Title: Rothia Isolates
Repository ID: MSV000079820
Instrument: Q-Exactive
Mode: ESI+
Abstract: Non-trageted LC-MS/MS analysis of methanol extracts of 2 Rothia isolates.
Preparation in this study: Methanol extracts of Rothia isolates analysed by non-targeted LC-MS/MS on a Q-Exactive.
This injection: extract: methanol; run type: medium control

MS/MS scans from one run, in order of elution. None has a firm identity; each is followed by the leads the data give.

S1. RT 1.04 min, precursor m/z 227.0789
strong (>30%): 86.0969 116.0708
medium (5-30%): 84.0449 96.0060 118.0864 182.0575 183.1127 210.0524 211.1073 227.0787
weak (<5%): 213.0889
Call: [M+Na]+ of C11H12N2O2, probably Tryptophan, NC(Cc1c[nH]c2ccccc12)C(=O)O. Class: Indoles and derivatives. This ion alone may not settle the call.
Annotated peaks: 227.0787: C11H12N2NaO2+ (precursor); 210.0524: C11H9NNaO2+ (NH3 lost); 182.0575: C10H9NNaO+ (CH3NO lost); 116.0708: C5H10NO2+; 96.0060: C2H3NNaO2+; 84.0449: C4H6NO+

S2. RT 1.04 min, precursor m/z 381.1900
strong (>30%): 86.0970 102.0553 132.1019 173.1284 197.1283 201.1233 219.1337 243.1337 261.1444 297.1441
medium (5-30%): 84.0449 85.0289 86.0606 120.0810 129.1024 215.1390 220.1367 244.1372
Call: Fragments with one fitting formula: 173.1284 C8H17N2O2+, 132.1019 C6H14NO2+, 129.1024 C6H13N2O+, 120.0810 C8H10N+, 102.0553 C4H8NO2+, 86.0970 C5H12N+, 86.0606 C4H8NO+, 85.0289 C4H5O2+, 84.0449 C4H6NO+. Commonly read as 120.0810 (phenylalanine immonium), 86.0970 (leucine or isoleucine immonium), 84.0449 (glutamate or glutamine fragment), though other structures fit. No confident formula. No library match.

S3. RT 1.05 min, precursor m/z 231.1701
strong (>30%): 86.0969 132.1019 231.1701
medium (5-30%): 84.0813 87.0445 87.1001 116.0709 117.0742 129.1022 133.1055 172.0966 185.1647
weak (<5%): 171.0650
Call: Ion C11H23N2O3+, likely [M+H]+ of C11H22N2O3; structure open.
Candidates for C11H22N2O3 [M+H]+, with the chance of each: Valylleucine, CC(C)CC(NC(=O)C(N)C(C)C)C(=O)O (25%); ValylIsoleucine, CCC(C)C(NC(=O)C(N)C(C)C)C(=O)O (11%); Leucylvaline, CC(C)CC(N)C(=O)NC(C(=O)O)C(C)C (4%); other (60%)
Annotated peaks: 231.1701: C11H23N2O3+ (precursor); 185.1647: C10H21N2O+ (CH2O2 lost); 172.0966: C8H14NO3+ (C3H9N lost); 132.1019: C6H14NO2+ (C5H9NO lost); 129.1022: C6H13N2O+; 116.0709: C5H10NO2+; 87.0445: C4H7O2+; 86.0969: C5H12N+; 84.0813: C5H10N+

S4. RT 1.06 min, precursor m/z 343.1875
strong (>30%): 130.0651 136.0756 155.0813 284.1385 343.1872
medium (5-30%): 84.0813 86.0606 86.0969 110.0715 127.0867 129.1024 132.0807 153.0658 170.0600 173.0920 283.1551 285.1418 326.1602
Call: Ion formula probably C17H23N6O2+.
Candidates for C17H22N6O2 [M+H]+, with the chance of each: NC(N)=NCCCC1NC(=O)C(Cc2c[nH]c3ccccc23)NC1=O (35%); other (65%)
Annotated peaks: 343.1872: C17H23N6O2+ (precursor); 326.1602: C17H20N5O2+ (NH3 lost); 284.1385: C16H18N3O2+ (CH5N3 lost); 283.1551: C16H19N4O+ (CH4N2O lost); 170.0600: C11H8NO+; 155.0813: C7H11N2O2+; 153.0658: C7H9N2O2+; 136.0756: C8H10NO+; 132.0807: C9H10N+; 130.0651: C9H8N+; 129.1024: C6H13N2O+; 127.0867: C6H11N2O+; 110.0715: C5H8N3+; 86.0969: C5H12N+; 86.0606: C4H8NO+; 84.0813: C5H10N+

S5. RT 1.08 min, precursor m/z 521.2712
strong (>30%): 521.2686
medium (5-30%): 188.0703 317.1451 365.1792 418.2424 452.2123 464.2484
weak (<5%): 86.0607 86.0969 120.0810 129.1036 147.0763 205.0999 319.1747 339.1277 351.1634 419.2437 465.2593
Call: Fragments with one fitting formula: 147.0763 C5H11N2O3+, 120.0810 C8H10N+, 86.0969 C5H12N+. Commonly read as 120.0810 (phenylalanine immonium), 86.0969 (leucine or isoleucine immonium), though other structures fit. No confident formula. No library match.

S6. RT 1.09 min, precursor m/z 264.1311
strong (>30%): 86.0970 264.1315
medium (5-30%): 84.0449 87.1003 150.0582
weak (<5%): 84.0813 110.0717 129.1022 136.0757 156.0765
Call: [M+Na]+ of C11H19N3O3; a weak lead is CC(C)CC1NC(=O)C(CCC(N)=O)NC1=O or something close to it. Class: Carboxylic acids and derivatives. This ion alone may not settle the call.
Annotated peaks: 264.1315: C11H19N3NaO3+ (precursor); 156.0765: C6H10N3O2+; 136.0757: C8H10NO+; 129.1022: C6H13N2O+; 110.0717: C5H8N3+; 86.0970: C5H12N+; 84.0813: C5H10N+; 84.0449: C4H6NO+

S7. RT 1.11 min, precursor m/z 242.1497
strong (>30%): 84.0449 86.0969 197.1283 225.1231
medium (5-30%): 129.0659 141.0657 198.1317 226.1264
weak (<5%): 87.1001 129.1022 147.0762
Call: [M+H]+ of C11H19N3O3; a weak lead is CC(C)CC1NC(=O)C(CCC(N)=O)NC1=O or something close to it. Class: Carboxylic acids and derivatives.
Candidates for C11H19N3O3 [M+H]+, with the chance of each: CC(C)CC1NC(=O)C(CCC(N)=O)NC1=O (63%); 3-(5-butan-2-yl-3,6-dioxopiperazin-2-yl)propanamide, CCC(C)C1NC(=O)C(CCC(N)=O)NC1=O (in silico) (3%); other (34%)
Annotated peaks: 225.1231: C11H17N2O3+ (NH3 lost); 197.1283: C10H17N2O2+ (CH3NO lost); 147.0762: C5H11N2O3+ (C6H9N lost); 141.0657: C6H9N2O2+; 129.1022: C6H13N2O+; 129.0659: C5H9N2O2+; 86.0969: C5H12N+; 84.0449: C4H6NO+

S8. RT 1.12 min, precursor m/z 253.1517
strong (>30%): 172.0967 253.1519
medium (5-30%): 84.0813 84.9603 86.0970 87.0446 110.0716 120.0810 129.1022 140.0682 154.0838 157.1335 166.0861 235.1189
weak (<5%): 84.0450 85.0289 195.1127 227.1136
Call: [M+Na]+ of C11H22N2O3; probably H-Ile-Val-OH, CCC(C)C(N)C(=O)NC(C(=O)O)C(C)C or a near isomer. Class: Carboxylic acids and derivatives. This ion alone may not settle the call.
Annotated peaks: 253.1519: C11H22N2NaO3+ (precursor); 172.0967: C8H14NO3+ (C3H8NNa lost); 166.0861: C9H12NO2+ (C2H10NNaO lost); 157.1335: C8H17N2O+ (C3H5NaO2 lost); 154.0838: C6H13NNaO2+ (C5H9NO lost); 140.0682: C5H11NNaO2+; 129.1022: C6H13N2O+; 120.0810: C8H10N+; 87.0446: C4H7O2+; 86.0970: C5H12N+; 85.0289: C4H5O2+; 84.0813: C5H10N+; 84.0450: C4H6NO+

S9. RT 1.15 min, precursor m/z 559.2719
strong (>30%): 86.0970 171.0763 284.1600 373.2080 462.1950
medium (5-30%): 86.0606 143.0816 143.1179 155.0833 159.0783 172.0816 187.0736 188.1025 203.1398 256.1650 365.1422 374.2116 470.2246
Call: Ion C23H39N6O10+, likely [M+H]+ of C23H38N6O10; structure open. Class: Carboxylic acids and derivatives.
Annotated peaks: 470.2246: C20H32N5O8+ (C3H7NO2 lost); 462.1950: C18H30N4O10+•; 365.1422: C11H21N6O8+; 284.1600: C13H22N3O4+; 256.1650: C12H22N3O3+; 203.1398: C9H19N2O3+; 188.1025: C7H14N3O3+; 171.0763: C7H11N2O3+; 143.1179: C7H15N2O+; 143.0816: C6H11N2O2+; 86.0970: C5H12N+; 86.0606: C4H8NO+

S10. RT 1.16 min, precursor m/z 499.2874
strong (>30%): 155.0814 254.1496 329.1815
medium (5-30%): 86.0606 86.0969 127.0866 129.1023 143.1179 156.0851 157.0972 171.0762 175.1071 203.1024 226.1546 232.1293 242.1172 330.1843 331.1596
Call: Ion formula probably C22H39N6O7+.
Annotated peaks: 329.1815: C14H25N4O5+; 254.1496: C12H20N3O3+; 242.1172: C15H16NO2+; 232.1293: C9H18N3O4+; 226.1546: C11H20N3O2+; 203.1024: C8H15N2O4+; 175.1071: C7H15N2O3+; 171.0762: C7H11N2O3+; 157.0972: C7H13N2O2+; 155.0814: C7H11N2O2+; 143.1179: C7H15N2O+; 129.1023: C6H13N2O+; 127.0866: C6H11N2O+; 86.0969: C5H12N+; 86.0606: C4H8NO+

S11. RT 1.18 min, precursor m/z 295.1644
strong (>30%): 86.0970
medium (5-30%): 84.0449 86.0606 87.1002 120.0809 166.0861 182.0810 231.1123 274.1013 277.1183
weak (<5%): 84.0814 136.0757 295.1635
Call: [M+H]+ of C15H22N2O4; a weak lead is H-Leu-Tyr-OH, CC(C)CC(N)C(=O)NC(Cc1ccc(O)cc1)C(=O)O or something close to it. Class: Carboxylic acids and derivatives.
Candidates for C15H22N2O4 [M+H]+, with the chance of each: H-Leu-Tyr-OH, CC(C)CC(N)C(=O)NC(Cc1ccc(O)cc1)C(=O)O (54%); Ile-Tyr, CCC(C)C(N)C(=O)NC(Cc1ccc(O)cc1)C(=O)O (11%); other (35%)
Annotated peaks: 295.1635: C15H23N2O4+ (precursor); 231.1123: C13H15N2O2+ (C2H8O2 lost); 182.0810: C9H12NO3+; 166.0861: C9H12NO2+; 136.0757: C8H10NO+; 120.0809: C8H10N+; 86.0970: C5H12N+; 86.0606: C4H8NO+; 84.0814: C5H10N+; 84.0449: C4H6NO+

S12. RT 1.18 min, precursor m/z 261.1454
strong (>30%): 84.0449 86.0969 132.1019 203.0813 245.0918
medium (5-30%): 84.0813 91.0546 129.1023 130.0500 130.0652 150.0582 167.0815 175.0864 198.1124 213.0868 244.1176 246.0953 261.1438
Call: [M+H]+ of C11H20N2O5; a weak lead is gamma-Glutamylleucine, CC(C)CC(NC(=O)CCC(N)C(=O)O)C(=O)O or something close to it. Class: Carboxylic acids and derivatives.
Candidates for C11H20N2O5 [M+H]+, with the chance of each: gamma-Glutamylleucine, CC(C)CC(NC(=O)CCC(N)C(=O)O)C(=O)O (56%); gamma-Glu-Ile, CCC(C)C(NC(=O)CCC(N)C(=O)O)C(=O)O (9%); other (35%)
Annotated peaks: 261.1438: C11H21N2O5+ (precursor); 244.1176: C11H18NO5+ (NH3 lost); 213.0868: C9H13N2O4+ (C2H8O lost); 198.1124: C10H16NO3+ (CH5NO2 lost); 175.0864: C10H11N2O+ (CH10O4 lost); 167.0815: C8H11N2O2+ (C3H10O3 lost); 132.1019: C6H14NO2+; 130.0652: C9H8N+; 130.0500: C5H8NO3+; 129.1023: C6H13N2O+; 91.0546: C7H7+; 86.0969: C5H12N+; 84.0813: C5H10N+; 84.0449: C4H6NO+

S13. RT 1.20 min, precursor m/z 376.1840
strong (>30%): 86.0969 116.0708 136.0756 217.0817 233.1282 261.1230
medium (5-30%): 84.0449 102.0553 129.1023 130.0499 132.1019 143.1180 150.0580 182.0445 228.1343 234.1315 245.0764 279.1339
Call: Fragments with one fitting formula: 143.1180 C7H15N2O+, 136.0756 C8H10NO+, 132.1019 C6H14NO2+, 130.0499 C5H8NO3+, 129.1023 C6H13N2O+, 116.0708 C5H10NO2+, 102.0553 C4H8NO2+, 86.0969 C5H12N+, 84.0449 C4H6NO+. Commonly read as 136.0756 (tyrosine immonium), 86.0969 (leucine or isoleucine immonium), though other structures fit. No confident formula. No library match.

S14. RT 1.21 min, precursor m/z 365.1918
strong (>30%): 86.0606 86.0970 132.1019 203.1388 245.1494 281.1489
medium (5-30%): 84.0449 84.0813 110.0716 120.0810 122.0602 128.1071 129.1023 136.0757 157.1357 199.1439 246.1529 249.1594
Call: Precursor loses C6H10O5 to 203.1388. Ranked ion formulas (unconfirmed): C15H29N2O8+ 0.62. If C15H29N2O8+: fragments: 281.1489 C14H21N2O4+, 249.1594 C14H21N2O2+, 245.1494 C11H21N2O4+, 203.1388 C9H19N2O3+, 199.1439 C10H19N2O2+, 136.0757 C8H10NO+, 132.1019 C6H14NO2+, 129.1023 C6H13N2O+, 128.1071 C7H14NO+, 122.0602 C7H8NO+, 120.0810 C8H10N+, 86.0970 C5H12N+, 86.0606 C4H8NO+, 84.0813 C5H10N+, 84.0449 C4H6NO+. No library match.

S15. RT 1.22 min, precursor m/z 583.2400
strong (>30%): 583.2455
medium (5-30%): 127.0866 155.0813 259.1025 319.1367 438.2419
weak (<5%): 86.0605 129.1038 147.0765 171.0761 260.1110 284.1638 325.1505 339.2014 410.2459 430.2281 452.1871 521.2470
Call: Fragments with one fitting formula: 171.0761 C7H11N2O3+, 155.0813 C7H11N2O2+, 147.0765 C5H11N2O3+, 127.0866 C6H11N2O+, 86.0605 C4H8NO+. No confident formula. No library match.

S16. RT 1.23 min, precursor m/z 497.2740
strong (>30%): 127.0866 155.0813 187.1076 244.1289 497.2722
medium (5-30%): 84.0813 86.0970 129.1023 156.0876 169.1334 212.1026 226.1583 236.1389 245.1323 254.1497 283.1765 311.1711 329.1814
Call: [M+H]+ of C22H36N6O7; probably CC(NC(=O)C1CCCN1C(=O)CNC(=O)C(NC(=O)C1CCCN1C(=O)CN)C(C)C)C(=O)O or a near isomer.
Candidates for C22H36N6O7 [M+H]+, with the chance of each: CC(NC(=O)C1CCCN1C(=O)CNC(=O)C(NC(=O)C1CCCN1C(=O)CN)C(C)C)C(=O)O (74%); other (26%)
Annotated peaks: 497.2722: C22H37N6O7+ (precursor); 329.1814: C14H25N4O5+; 311.1711: C14H23N4O4+; 283.1765: C13H23N4O3+; 254.1497: C12H20N3O3+; 244.1289: C10H18N3O4+; 236.1389: C12H18N3O2+; 226.1583: C16H20N+; 212.1026: C9H14N3O3+; 187.1076: C8H15N2O3+; 169.1334: C9H17N2O+; 155.0813: C7H11N2O2+; 129.1023: C6H13N2O+; 127.0866: C6H11N2O+; 86.0970: C5H12N+; 84.0813: C5H10N+

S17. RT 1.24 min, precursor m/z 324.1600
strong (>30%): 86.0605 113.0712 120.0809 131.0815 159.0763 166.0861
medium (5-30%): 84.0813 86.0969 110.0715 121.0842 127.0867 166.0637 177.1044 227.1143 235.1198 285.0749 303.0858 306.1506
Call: Precursor loses H2O to 306.1506. Fragments with one fitting formula: 159.0763 C6H11N2O3+, 131.0815 C5H11N2O2+, 127.0867 C6H11N2O+, 120.0809 C8H10N+, 113.0712 C5H9N2O+, 110.0715 C5H8N3+, 86.0969 C5H12N+, 86.0605 C4H8NO+, 84.0813 C5H10N+. Commonly read as 120.0809 (phenylalanine immonium), 110.0715 (histidine immonium), 86.0969 (leucine or isoleucine immonium), though other structures fit. No confident formula. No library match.

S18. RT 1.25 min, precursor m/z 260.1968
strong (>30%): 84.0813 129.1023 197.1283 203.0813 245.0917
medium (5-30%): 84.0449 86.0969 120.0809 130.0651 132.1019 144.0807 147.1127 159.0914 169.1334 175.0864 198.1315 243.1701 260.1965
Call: Ion C12H26N3O3+, likely [M+H]+ of C12H25N3O3; structure open. Class: Carboxylic acids and derivatives.
Annotated peaks: 260.1965: C12H26N3O3+ (precursor); 243.1701: C12H23N2O3+ (NH3 lost); 197.1283: C10H17N2O2+ (C2H9NO lost); 169.1334: C9H17N2O+ (C3H9NO2 lost); 147.1127: C6H15N2O2+; 132.1019: C6H14NO2+; 130.0651: C9H8N+; 129.1023: C6H13N2O+; 120.0809: C8H10N+; 86.0969: C5H12N+; 84.0813: C5H10N+; 84.0449: C4H6NO+

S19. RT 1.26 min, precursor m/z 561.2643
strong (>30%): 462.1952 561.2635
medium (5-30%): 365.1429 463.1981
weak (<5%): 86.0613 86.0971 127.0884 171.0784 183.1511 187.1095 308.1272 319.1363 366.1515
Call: Ion C24H38N6NaO8+, likely [M+Na]+ of C24H38N6O8; structure open. Class: Polypeptides. This ion alone may not settle the call.
Annotated peaks: 561.2635: C24H38N6NaO8+ (precursor); 462.1952: C19H29N5NaO7+ (C5H9NO lost); 366.1515: C16H25NNaO7+; 308.1272: C19H18NO3+; 187.1095: C11H16NaO+; 171.0784: C10H12NaO+; 86.0971: C5H12N+

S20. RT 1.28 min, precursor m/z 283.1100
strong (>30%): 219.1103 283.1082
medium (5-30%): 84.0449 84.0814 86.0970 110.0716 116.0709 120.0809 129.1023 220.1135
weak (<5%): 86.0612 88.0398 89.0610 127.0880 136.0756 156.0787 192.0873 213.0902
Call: Fragments with one fitting formula: 136.0756 C8H10NO+, 129.1023 C6H13N2O+, 120.0809 C8H10N+, 116.0709 C5H10NO2+, 88.0398 C3H6NO2+, 86.0970 C5H12N+, 84.0814 C5H10N+, 84.0449 C4H6NO+. Commonly read as 120.0809 (phenylalanine immonium), 86.0970 (leucine or isoleucine immonium), 84.0814 (lysine or pipecolate immonium), though other structures fit. No confident formula. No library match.

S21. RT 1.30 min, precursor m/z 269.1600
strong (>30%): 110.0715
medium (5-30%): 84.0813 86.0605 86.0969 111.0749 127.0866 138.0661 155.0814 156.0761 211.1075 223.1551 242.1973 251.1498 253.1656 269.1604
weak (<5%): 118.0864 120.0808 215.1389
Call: [M+H]+ of C12H20N4O3; a weak lead is Histidinyl-Leucine, CC(C)CC(NC(=O)C(N)Cc1c[nH]cn1)C(=O)O or something close to it. Class: Carboxylic acids and derivatives.
Candidates for C12H20N4O3 [M+H]+, with the chance of each: Histidinyl-Leucine, CC(C)CC(NC(=O)C(N)Cc1c[nH]cn1)C(=O)O (26%); Histidinyl-Isoleucine, CCC(C)C(NC(=O)C(N)Cc1c[nH]cn1)C(=O)O (11%); other (63%)
Annotated peaks: 269.1604: C12H21N4O3+ (precursor); 251.1498: C12H19N4O2+ (H2O lost); 223.1551: C11H19N4O+ (CH2O2 lost); 215.1389: C10H19N2O3+ (C2H2N2 lost); 211.1075: C10H15N2O3+ (C2H6N2 lost); 156.0761: C6H10N3O2+; 155.0814: C7H11N2O2+; 138.0661: C6H8N3O+; 127.0866: C6H11N2O+; 120.0808: C8H10N+; 118.0864: C5H12NO2+; 110.0715: C5H8N3+; 86.0969: C5H12N+; 86.0605: C4H8NO+; 84.0813: C5H10N+

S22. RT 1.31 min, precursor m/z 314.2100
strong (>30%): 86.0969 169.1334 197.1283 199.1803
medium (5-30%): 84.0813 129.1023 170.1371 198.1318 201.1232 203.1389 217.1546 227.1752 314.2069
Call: Fragments with one fitting formula: 86.0969 C5H12N+, 84.0813 C5H10N+. Commonly read as 86.0969 (leucine or isoleucine immonium), though other structures fit. No confident formula. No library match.

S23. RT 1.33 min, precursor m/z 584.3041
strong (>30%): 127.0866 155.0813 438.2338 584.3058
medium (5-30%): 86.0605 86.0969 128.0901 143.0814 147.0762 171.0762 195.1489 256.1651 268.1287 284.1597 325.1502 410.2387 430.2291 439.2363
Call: Ion C25H42N7O9+, likely [M+H]+ of C25H41N7O9; structure open.
Annotated peaks: 584.3058: C25H42N7O9+ (precursor); 438.2338: C20H32N5O6+; 430.2291: C18H32N5O7+; 284.1597: C13H22N3O4+; 268.1287: C12H18N3O4+; 256.1651: C12H22N3O3+; 195.1489: C11H19N2O+; 171.0762: C7H11N2O3+; 155.0813: C7H11N2O2+; 147.0762: C5H11N2O3+; 143.0814: C6H11N2O2+; 127.0866: C6H11N2O+; 86.0969: C5H12N+; 86.0605: C4H8NO+

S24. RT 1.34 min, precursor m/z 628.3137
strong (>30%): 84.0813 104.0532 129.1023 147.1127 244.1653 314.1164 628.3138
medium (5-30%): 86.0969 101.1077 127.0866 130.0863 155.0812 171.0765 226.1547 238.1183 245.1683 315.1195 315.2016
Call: Ion C27H46N7O8S+, likely [M+H]+ of C27H45N7O8S; structure open. Class: Polypeptides.
Candidates for C27H45N7O8S [M+H]+, with the chance of each: CSCCC(NC(=O)C(C)NC(=O)C1CCC(=O)N1)C(=O)NC(C)C(=O)N1CCCC1C(=O)NC(CCCCN)C(=O)O (in silico) (14%); other (86%)
Annotated peaks: 628.3138: C27H46N7O8S+ (precursor); 314.1164: C13H20N3O4S+; 244.1653: C11H22N3O3+; 238.1183: C11H16N3O3+; 226.1547: C11H20N3O2+; 171.0765: C7H11N2O3+; 155.0812: C7H11N2O2+; 147.1127: C6H15N2O2+; 130.0863: C6H12NO2+; 129.1023: C6H13N2O+; 127.0866: C6H11N2O+; 104.0532: C4H10NS+; 101.1077: C5H13N2+; 86.0969: C5H12N+; 84.0813: C5H10N+

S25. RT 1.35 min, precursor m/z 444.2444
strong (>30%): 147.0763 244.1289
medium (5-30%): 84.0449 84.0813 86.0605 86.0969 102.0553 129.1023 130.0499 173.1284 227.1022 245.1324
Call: Ion formula probably C19H34N5O7+.
Annotated peaks: 244.1289: C10H18N3O4+; 227.1022: C10H15N2O4+; 173.1284: C8H17N2O2+; 147.0763: C5H11N2O3+; 130.0499: C5H8NO3+; 129.1023: C6H13N2O+; 102.0553: C4H8NO2+; 86.0969: C5H12N+; 86.0605: C4H8NO+; 84.0813: C5H10N+; 84.0449: C4H6NO+
